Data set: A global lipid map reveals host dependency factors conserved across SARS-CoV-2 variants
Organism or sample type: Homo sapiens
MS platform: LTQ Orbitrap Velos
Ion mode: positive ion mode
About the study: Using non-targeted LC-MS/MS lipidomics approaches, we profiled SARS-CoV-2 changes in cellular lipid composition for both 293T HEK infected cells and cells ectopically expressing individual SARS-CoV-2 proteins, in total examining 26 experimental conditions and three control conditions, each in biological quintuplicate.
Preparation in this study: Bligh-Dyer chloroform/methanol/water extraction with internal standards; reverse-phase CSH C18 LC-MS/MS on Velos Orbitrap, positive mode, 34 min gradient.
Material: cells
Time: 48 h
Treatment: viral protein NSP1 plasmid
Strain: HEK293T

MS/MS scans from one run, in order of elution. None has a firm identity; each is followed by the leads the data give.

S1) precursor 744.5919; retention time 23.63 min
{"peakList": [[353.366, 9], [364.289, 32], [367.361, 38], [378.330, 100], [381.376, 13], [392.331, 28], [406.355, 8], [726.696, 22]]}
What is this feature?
Best ion formula, uncertain: C42H83NO7P+. This scan alone may not settle the call.
Peak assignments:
392.331 C28H42N+

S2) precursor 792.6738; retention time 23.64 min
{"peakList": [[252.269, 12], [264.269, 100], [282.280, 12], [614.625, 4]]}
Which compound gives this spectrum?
Likely the lipid HexCer 42:2;O2 (C48H91NO8, [M+H-H2O]+).
Peak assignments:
252.269 C17H34N+
264.269 C18H34N+
282.280 C18H36NO+
614.625 C42H80NO+ (C6H10O6 lost)

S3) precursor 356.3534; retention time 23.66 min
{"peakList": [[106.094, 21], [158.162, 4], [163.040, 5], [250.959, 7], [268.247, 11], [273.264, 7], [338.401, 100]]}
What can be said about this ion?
Best ion formula, uncertain: C22H46NO2+. Some main peaks are unassigned, so the spectrum may be mixed.

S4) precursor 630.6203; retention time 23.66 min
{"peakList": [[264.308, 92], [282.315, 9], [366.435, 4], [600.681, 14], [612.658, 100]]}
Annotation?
Likely inorganic or metal-containing ion.

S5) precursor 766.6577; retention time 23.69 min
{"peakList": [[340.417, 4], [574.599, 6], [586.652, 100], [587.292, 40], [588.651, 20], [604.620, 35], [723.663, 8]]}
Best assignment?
Composition C46H88NO7+; not identified further. This scan alone may not settle the call.

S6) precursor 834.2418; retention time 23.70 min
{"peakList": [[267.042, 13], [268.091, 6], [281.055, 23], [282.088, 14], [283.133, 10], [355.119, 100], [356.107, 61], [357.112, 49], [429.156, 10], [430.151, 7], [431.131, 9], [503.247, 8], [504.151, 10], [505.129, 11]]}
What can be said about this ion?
Likely siloxane background ion. This scan alone may not settle the call.

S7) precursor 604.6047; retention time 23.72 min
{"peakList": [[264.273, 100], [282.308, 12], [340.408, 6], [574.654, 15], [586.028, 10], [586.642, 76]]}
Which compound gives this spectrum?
Best ion formula, uncertain: C40H78NO2+. Some main peaks are unassigned, so the spectrum may be mixed.

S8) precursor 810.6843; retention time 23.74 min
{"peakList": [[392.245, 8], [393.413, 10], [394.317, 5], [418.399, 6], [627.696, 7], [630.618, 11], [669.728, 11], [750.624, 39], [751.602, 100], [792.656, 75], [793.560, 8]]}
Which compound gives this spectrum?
Best ion formula, uncertain: C48H92NO8+. This scan alone may not settle the call.

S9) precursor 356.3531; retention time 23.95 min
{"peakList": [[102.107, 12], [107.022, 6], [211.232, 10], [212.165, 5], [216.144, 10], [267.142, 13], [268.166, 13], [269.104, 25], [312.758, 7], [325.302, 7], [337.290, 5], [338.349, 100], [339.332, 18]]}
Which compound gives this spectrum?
Composition C22H46NO2+; not identified further. Some main peaks are unassigned, so the spectrum may be mixed.

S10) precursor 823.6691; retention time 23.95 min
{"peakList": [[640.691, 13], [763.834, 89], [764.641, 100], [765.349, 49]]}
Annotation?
Composition C46H93N2NaO6P+; not identified further. This scan alone may not settle the call. Some main peaks are unassigned, so the spectrum may be mixed.

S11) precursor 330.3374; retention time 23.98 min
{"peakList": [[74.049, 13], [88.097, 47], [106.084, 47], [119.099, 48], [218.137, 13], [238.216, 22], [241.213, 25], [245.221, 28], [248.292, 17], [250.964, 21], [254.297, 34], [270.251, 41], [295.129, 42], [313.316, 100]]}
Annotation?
Likely formula C20H40O2 ([M+NH4]+, ion C20H44NO2+). Some main peaks are unassigned, so the spectrum may be mixed.

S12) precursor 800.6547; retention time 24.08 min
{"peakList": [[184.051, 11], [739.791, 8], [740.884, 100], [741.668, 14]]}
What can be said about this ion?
Composition C46H91NO7P+; not identified further. This scan alone may not settle the call. Some main peaks are unassigned, so the spectrum may be mixed.

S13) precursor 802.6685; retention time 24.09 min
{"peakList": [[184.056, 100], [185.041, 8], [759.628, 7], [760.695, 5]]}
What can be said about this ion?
Best ion formula, uncertain: C46H93NO7P+. This scan alone may not settle the call.

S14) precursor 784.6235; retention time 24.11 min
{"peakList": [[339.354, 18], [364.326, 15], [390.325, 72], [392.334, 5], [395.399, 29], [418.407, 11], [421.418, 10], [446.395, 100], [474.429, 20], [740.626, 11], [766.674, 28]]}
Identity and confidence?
Best ion formula, uncertain: C45H87NO7P+.

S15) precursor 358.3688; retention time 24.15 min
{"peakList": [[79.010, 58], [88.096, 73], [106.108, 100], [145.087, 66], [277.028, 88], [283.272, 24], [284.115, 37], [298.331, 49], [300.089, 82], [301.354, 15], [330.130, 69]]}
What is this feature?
Best ion formula, uncertain: C22H48NO2+. Some main peaks are unassigned, so the spectrum may be mixed.
